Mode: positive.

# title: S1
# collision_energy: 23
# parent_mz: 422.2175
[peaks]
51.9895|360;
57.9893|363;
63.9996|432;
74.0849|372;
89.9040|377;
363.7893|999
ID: Best ion formula, uncertain: C22H32NO7+. A better scan would help confirm this. Some main peaks are unassigned, so the spectrum may be mixed. Observed at 19.4 min.

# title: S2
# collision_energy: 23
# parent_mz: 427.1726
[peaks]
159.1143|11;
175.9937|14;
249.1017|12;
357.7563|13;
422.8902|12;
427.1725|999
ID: Best ion formula, uncertain: C22H28NaO7+. This ion alone may not settle the call. Observed at 19.4 min.

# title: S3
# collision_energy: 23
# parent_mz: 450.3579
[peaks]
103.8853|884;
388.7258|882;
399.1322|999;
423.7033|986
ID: Best ion formula, uncertain: C27H48NO4+. Some main peaks are unassigned, so the spectrum may be mixed. Observed at 19.4 min.

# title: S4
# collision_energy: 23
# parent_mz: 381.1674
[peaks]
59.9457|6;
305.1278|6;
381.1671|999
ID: Best ion formula, uncertain: C21H26NaO5+. This ion alone may not settle the call. Observed at 19.5 min.

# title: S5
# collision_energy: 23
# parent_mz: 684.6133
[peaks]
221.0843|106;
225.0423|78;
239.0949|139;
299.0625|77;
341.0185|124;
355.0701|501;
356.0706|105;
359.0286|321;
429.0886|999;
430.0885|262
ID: Reads as siloxane background ion. The spectrum may be mixed. Observed at 19.5 min.

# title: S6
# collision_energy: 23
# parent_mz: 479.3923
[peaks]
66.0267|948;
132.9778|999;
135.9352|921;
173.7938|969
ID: Best ion formula, uncertain: C29H52NO4+. What was isolated is the M+1 isotope of that ion. The spectrum may be mixed. Observed at 19.5 min.

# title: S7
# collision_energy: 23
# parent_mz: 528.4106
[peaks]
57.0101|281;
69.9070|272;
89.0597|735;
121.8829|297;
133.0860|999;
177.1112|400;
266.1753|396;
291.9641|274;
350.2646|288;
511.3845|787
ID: Best ion formula, uncertain: C26H58NO9+. Observed at 19.5 min.
Peak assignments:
  89.0597 = C4H9O2+
  133.0860 = C6H13O3+
  177.1112 = C8H17O4+
  266.1753 = C15H24NO3+
  511.3845 = C26H55O9+

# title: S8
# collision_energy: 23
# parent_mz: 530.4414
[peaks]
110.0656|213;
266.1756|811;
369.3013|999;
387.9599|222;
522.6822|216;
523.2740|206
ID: Best ion formula, uncertain: C30H60NO6+. Observed at 19.5 min.

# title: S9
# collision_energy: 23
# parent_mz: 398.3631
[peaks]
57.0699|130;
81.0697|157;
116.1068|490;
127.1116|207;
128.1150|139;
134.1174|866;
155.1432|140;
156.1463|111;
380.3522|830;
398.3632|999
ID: A weak lead: FA 18:1 amide of diisopropanolamine, C24H47NO3, [M+H]+. The spectrum may be mixed. Observed at 19.5 min.
Peak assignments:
  57.0699 = C4H9+
  81.0697 = C6H9+
  116.1068 = C6H14NO+
  127.1116 = C8H15O+
  134.1174 = C6H16NO2+
  155.1432 = C10H19O+
  380.3522 = C24H46NO2+
  398.3632 = C24H48NO3+ (precursor)

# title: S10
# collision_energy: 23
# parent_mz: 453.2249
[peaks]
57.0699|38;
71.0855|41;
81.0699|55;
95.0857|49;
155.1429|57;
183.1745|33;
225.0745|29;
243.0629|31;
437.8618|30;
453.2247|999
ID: Best ion formula, uncertain: C25H34NaO6+. This ion alone may not settle the call. Observed at 19.5 min.
Peak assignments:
  57.0699 = C4H9+
  71.0855 = C5H11+
  81.0699 = C6H9+
  95.0857 = C7H11+
  155.1429 = C10H19O+
  183.1745 = C12H23O+
  243.0629 = C12H12NaO4+
  453.2247 = C25H34NaO6+ (precursor)

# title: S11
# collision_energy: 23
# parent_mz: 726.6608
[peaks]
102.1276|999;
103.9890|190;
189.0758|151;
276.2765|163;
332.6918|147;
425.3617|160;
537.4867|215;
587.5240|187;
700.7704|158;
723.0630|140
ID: Best ion formula, uncertain: C44H88NO6+. Likely class: Glycerolipids. Observed at 19.5 min.
Peak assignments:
  189.0758 = C8H13O5+
  425.3617 = C26H49O4+
  537.4867 = C34H65O4+
  587.5240 = C35H71O6+

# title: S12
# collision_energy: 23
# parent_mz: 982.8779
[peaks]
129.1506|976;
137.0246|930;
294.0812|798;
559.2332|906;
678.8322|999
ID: Best ion formula, uncertain: C63H116NO6+. A better scan would help confirm this. Observed at 19.5 min.

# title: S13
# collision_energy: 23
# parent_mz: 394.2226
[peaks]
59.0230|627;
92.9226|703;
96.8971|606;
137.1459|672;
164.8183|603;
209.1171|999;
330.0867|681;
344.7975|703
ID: Best ion formula, uncertain: C21H32NO6+. This ion alone may not settle the call. Some main peaks are unassigned, so the spectrum may be mixed. Observed at 19.5 min.

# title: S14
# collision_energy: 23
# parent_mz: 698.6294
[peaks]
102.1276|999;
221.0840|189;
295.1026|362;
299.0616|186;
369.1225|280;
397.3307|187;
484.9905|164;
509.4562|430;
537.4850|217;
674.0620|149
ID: Ion formula C42H84NO6+; adduct and structure open. A better scan would help confirm this. Observed at 19.5 min.

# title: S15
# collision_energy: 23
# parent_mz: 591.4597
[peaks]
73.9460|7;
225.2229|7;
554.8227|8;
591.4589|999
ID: Best ion formula, uncertain: C34H64NaO6+. A better scan would help confirm this. Observed at 19.5 min.

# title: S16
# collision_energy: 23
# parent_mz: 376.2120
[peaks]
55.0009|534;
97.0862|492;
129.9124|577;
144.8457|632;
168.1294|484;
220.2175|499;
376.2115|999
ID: Ion formula C21H30NO5+; adduct and structure open. A better scan would help confirm this. Some main peaks are unassigned, so the spectrum may be mixed. Observed at 19.5 min.

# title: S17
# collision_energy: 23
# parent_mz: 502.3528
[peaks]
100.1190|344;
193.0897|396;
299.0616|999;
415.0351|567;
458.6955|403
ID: Reads as siloxane background ion. A better scan would help confirm this. Observed at 19.5 min.

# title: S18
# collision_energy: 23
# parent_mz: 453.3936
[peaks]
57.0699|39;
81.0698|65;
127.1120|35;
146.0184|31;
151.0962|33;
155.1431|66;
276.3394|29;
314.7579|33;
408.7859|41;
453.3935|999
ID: Ion formula C28H53O4+; adduct and structure open. A better scan would help confirm this. The spectrum may be mixed. Observed at 19.5 min.

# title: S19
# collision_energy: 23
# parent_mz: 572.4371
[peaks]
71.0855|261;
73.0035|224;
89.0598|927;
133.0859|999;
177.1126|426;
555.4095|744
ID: [M+NH4]+ of C28H58O10; a weak lead is CCCCCCCCCCOCCOCCOCCOCCOCCOCCOCCOCCOCCO or something close to it. Observed at 19.5 min.
Peak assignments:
  71.0855 = C5H11+
  89.0598 = C4H9O2+
  133.0859 = C6H13O3+
  177.1126 = C8H17O4+
  555.4095 = C28H59O10+
Ranked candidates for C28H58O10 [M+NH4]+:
  CCCCCCCCCCOCCOCCOCCOCCOCCOCCOCCOCCOCCO, p=53%
  CC(C)CCCCCCCOCCOCCOCCOCCOCCOCCOCCOCCOCCO, p=4%
  none of these, p=43%

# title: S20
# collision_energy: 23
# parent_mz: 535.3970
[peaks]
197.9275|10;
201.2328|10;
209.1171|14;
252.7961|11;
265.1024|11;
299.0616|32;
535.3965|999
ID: Reads as siloxane background ion. A better scan would help confirm this. Observed at 19.5 min.

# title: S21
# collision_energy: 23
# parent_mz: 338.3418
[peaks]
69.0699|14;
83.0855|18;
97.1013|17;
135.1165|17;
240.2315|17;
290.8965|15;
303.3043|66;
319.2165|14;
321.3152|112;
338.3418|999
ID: Likely the lipid FA 22:1 amide (C22H43NO, [M+H]+). Observed at 19.6 min.
Peak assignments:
  69.0699 = C5H9+
  83.0855 = C6H11+
  97.1013 = C7H13+
  135.1165 = C10H15+
  240.2315 = C15H30NO+
  303.3043 = C22H39+
  321.3152 = C22H41O+
  338.3418 = C22H44NO+ (precursor)

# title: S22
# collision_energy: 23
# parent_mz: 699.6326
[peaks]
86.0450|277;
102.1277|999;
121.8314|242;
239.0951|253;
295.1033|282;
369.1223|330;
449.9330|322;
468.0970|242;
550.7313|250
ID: Ion formula C42H84NO6+; adduct and structure open. What was isolated is the M+1 isotope of that ion. Observed at 19.6 min.

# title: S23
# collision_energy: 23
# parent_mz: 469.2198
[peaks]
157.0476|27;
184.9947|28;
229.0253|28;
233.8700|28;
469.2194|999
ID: Best ion formula, uncertain: C25H34NaO7+. Observed at 19.6 min.

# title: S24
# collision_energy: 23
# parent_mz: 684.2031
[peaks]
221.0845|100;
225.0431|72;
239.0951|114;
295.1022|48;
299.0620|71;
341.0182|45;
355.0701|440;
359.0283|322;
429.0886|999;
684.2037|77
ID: Reads as siloxane background ion. Observed at 19.6 min.

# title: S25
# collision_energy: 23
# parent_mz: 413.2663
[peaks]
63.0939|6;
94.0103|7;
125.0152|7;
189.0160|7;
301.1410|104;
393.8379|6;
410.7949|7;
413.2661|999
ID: [M+Na]+ of C24H38O4; a weak lead is Dioctyl Phthalate, CCCCCCCCOC(=O)c1ccccc1C(=O)OCCCCCCCC or something close to it. Observed at 19.6 min.
Peak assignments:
  189.0160 = C8H6NaO4+
  301.1410 = C16H22NaO4+
  413.2661 = C24H38NaO4+ (precursor)
Ranked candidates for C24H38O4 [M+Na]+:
  Dioctyl Phthalate, CCCCCCCCOC(=O)c1ccccc1C(=O)OCCCCCCCC, p=61%
  Diisooctyl phthalate, CC(C)CCCCCOC(=O)c1ccccc1C(=O)OCCCCCC(C)C, p=9%
  none of these, p=30%

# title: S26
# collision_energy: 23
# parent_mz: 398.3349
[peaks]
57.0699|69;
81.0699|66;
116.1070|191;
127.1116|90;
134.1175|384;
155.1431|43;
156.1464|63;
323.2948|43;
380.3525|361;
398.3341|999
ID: Ion formula C24H45O4+; adduct and structure open. What was isolated is the M+1 isotope of that ion. The spectrum may be mixed. Observed at 19.6 min.

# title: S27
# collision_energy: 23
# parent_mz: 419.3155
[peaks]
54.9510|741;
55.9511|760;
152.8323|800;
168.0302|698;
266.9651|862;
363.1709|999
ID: Best ion formula, uncertain: C26H43O4+. A better scan would help confirm this. Some main peaks are unassigned, so the spectrum may be mixed. Observed at 19.6 min.

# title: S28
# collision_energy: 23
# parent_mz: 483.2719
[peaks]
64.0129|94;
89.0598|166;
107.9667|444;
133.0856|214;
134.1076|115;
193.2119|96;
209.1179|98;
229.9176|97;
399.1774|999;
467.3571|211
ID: No confident match or formula. Observed at 19.6 min.

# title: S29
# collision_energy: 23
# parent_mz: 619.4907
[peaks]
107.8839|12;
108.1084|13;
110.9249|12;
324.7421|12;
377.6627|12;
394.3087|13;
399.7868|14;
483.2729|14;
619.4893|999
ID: Best ion formula, uncertain: C36H68NaO6+. This ion alone may not settle the call. Observed at 19.6 min.

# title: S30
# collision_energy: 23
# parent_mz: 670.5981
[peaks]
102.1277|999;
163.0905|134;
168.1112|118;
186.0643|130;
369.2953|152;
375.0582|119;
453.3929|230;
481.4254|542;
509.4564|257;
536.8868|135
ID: Ion formula C40H80NO6+; adduct and structure open. A better scan would help confirm this. Observed at 19.6 min.
Peak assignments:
  453.3929 = C28H53O4+
  481.4254 = C30H57O4+
  509.4564 = C32H61O4+

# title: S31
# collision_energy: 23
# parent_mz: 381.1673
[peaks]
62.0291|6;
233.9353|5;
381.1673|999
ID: Best ion formula, uncertain: C21H26NaO5+. This ion alone may not settle the call. Observed at 19.6 min.

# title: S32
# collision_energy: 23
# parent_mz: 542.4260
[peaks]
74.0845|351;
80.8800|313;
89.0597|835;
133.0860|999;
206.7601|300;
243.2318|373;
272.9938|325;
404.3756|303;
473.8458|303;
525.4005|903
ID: Ion formula C27H60NO9+; adduct and structure open. A better scan would help confirm this. Observed at 19.6 min.

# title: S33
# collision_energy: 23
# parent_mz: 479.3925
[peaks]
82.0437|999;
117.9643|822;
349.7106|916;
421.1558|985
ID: Best ion formula, uncertain: C29H52NO4+. What was isolated is the M+1 isotope of that ion. Observed at 19.6 min.

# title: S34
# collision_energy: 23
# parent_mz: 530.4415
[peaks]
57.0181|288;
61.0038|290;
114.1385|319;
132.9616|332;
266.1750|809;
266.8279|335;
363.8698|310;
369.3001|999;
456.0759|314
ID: Best ion formula, uncertain: C30H60NO6+. Some main peaks are unassigned, so the spectrum may be mixed. Observed at 19.7 min.

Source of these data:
Species: Homo sapiens
MS platform: Thermo Orbitrap Exploris 240
Preparation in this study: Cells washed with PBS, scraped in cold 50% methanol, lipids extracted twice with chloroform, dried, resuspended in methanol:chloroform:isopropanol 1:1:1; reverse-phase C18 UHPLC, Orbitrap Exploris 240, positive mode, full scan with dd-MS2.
Material: cultured fibroblast cells
Time: 48 hours post infection
Treatment: HCMV infection (TB40/E-GFP)
Strain: HFF-hTERT fibroblasts
Dataset: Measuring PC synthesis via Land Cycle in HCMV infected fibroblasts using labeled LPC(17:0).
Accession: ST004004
